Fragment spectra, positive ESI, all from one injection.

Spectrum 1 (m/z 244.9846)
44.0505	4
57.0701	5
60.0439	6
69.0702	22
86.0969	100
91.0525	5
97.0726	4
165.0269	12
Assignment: No formula scored well. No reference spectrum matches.

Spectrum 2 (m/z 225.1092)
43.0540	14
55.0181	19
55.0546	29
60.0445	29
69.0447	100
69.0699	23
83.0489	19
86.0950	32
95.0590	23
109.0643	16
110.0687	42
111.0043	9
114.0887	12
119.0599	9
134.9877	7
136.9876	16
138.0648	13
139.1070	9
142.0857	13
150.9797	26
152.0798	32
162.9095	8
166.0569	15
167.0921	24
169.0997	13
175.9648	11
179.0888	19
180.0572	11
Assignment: By mass alone: 119.0599 C7H7N2+, 69.0699 C5H9+, 69.0447 C3H5N2+, 60.0445 C2H6NO+, 55.0546 C4H7+, 55.0181 C3H3O+, 43.0540 C3H7+. No formula scored well. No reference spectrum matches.

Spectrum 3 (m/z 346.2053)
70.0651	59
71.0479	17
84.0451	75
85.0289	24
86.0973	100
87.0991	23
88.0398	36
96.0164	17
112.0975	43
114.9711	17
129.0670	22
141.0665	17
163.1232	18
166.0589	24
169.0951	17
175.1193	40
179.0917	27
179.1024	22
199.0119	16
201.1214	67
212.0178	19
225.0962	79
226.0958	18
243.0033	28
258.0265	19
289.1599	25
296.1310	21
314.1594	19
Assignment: By mass alone: 163.1232 C10H15N2+, 88.0398 C3H6NO2+, 85.0289 C4H5O2+, 84.0451 C4H6NO+, 70.0651 C4H8N+. Often a marker: 84.0451 (glutamate or glutamine fragment), 70.0651 (proline immonium); isomers are possible. No formula scored well. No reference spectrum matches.

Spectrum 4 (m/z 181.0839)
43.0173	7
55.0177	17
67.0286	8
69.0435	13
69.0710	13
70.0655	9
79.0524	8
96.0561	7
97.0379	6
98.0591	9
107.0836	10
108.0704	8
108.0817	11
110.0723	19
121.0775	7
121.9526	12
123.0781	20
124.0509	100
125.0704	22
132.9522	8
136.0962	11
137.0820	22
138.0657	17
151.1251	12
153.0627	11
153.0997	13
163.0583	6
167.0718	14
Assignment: Mass differences fit C2H2O3 to 107.0836. By mass alone: 138.0657 C6H8N3O+, 137.0820 C6H9N4+, 70.0655 C4H8N+, 55.0177 C3H3O+, 43.0173 C2H3O+. No formula scored well. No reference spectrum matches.

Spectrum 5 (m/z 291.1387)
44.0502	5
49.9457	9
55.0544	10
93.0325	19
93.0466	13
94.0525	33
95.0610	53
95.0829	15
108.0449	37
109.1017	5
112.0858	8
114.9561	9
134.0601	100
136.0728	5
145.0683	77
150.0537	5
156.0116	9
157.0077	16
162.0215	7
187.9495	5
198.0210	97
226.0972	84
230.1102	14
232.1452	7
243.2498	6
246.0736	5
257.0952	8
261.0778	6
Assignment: By mass alone: 95.0610 C5H7N2+, 55.0544 C4H7+. No formula scored well. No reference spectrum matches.

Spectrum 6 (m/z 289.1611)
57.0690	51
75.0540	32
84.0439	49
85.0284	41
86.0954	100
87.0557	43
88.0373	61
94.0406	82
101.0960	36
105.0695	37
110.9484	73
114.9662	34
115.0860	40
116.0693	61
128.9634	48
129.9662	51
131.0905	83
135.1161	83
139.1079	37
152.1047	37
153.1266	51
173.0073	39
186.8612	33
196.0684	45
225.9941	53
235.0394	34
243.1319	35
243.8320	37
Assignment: By mass alone: 135.1161 C10H15+, 115.0860 C5H11N2O+, 105.0695 C8H9+, 101.0960 C6H13O+, 87.0557 C3H7N2O+, 85.0284 C4H5O2+, 84.0439 C4H6NO+, 57.0690 C4H9+. Often a marker: 84.0439 (glutamate or glutamine fragment); isomers are possible. No formula scored well. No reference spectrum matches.

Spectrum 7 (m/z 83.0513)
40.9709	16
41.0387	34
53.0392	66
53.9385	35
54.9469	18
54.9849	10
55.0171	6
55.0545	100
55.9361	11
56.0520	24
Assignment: By mass alone: 55.0545 C4H7+, 53.0392 C4H5+, 41.0387 C3H5+. No formula scored well. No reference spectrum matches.

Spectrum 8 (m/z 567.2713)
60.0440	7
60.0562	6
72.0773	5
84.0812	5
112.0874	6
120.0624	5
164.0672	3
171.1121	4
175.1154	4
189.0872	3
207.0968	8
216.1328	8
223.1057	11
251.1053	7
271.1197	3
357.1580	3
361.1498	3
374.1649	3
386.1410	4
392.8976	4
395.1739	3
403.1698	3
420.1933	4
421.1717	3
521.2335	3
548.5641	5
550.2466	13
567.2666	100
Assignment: Mass differences fit NH3 to 550.2466. By mass alone: 84.0812 C5H10N+, 60.0440 C2H6NO+. Often a marker: 84.0812 (lysine or pipecolate immonium); isomers are possible. No formula scored well. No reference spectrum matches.

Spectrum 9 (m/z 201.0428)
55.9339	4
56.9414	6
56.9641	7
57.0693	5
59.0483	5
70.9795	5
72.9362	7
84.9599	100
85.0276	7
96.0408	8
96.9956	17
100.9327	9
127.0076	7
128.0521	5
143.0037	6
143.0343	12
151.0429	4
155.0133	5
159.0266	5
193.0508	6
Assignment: By mass alone: 85.0276 C4H5O2+, 59.0483 C3H7O+, 57.0693 C4H9+. No formula scored well. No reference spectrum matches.

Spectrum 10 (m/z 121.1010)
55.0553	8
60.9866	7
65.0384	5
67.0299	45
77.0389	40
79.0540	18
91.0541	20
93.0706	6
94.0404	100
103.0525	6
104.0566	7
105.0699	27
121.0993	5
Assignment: The ion is C9H13+.

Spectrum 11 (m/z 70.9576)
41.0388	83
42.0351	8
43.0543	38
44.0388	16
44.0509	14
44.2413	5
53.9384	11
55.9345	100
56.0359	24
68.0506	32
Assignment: Reads as inorganic or metal-containing ion. A better scan would help confirm this. (p = 0.78).

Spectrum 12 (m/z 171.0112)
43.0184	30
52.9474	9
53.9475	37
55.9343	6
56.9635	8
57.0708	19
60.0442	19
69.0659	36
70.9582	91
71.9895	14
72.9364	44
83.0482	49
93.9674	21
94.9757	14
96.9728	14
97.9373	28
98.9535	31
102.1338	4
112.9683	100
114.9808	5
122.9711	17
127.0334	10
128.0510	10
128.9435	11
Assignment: Reads as inorganic or metal-containing ion. (p = 0.65).

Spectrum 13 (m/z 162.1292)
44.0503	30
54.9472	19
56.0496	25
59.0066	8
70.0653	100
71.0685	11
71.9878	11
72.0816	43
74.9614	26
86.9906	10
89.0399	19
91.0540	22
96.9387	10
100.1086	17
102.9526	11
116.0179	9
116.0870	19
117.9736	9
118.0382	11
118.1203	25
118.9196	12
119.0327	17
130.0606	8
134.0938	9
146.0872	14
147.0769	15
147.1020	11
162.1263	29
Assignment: Mass differences fit C2H6O to 116.0870. By mass alone: 91.0540 C7H7+, 70.0653 C4H8N+, 56.0496 C3H6N+. Often a marker: 91.0540 (benzyl or tropylium), 70.0653 (proline immonium); isomers are possible. No formula scored well. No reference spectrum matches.

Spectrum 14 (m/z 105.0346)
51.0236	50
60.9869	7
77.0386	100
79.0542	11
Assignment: By mass alone: 77.0386 C6H5+, 51.0236 C4H3+. No formula scored well. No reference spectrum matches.

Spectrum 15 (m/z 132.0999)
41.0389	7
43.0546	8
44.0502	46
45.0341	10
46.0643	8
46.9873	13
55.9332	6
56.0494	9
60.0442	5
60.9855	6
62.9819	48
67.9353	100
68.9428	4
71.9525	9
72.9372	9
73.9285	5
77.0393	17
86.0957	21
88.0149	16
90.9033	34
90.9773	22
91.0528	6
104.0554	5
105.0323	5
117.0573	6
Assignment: Mass differences fit CH2O2 to 86.0957. By mass alone: 86.0957 C5H12N+, 60.0442 C2H6NO+, 56.0494 C3H6N+, 46.0643 C2H8N+. Often a marker: 86.0957 (leucine or isoleucine immonium); isomers are possible. No formula scored well. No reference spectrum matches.

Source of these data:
Organism: Homo sapiens
MS platform: 6545 Q-TOF LC/MS
Title: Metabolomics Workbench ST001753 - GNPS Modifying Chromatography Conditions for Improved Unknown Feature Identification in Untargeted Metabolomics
